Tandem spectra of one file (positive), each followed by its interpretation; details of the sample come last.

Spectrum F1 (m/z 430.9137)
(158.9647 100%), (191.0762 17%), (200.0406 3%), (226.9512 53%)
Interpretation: Reads as salt cluster ion (C6O6F9Na4+). RT 0.9 min.

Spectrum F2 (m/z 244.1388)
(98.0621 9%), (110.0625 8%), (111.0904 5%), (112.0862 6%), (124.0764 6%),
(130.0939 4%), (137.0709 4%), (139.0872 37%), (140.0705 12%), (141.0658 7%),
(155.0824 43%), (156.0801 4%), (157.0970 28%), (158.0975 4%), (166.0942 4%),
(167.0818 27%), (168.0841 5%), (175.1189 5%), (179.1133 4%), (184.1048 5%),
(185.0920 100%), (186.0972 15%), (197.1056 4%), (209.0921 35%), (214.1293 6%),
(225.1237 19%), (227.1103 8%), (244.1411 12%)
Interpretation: Small ions: 141.0658 C6H9N2O2+, 124.0764 C7H10NO+, 112.0862 C5H10N3+. Formula candidates: C9H18N5O3+, score 0.24. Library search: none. RT 0.9 min.

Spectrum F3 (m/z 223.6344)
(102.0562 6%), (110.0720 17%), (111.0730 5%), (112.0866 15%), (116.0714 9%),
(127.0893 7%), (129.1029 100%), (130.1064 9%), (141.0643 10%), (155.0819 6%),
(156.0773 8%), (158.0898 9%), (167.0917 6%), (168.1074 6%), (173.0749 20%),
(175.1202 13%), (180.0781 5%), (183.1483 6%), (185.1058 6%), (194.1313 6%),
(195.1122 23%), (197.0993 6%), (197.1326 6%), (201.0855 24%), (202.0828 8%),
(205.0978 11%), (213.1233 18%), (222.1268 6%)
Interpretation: No formula scored well. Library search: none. RT 1.0 min.

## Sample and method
Organism: Cutibacterium acnes
Mass spectrometer: maXis
This injection: treatment: monoculture; method: C18 reversed phase, maXis Q-TOF, ESI positive; setting: anaerobic; extract: methanol-water (4:1); strain: KPA171202; material: culture XAD16 extract; medium: BHI with XAD16
Dataset: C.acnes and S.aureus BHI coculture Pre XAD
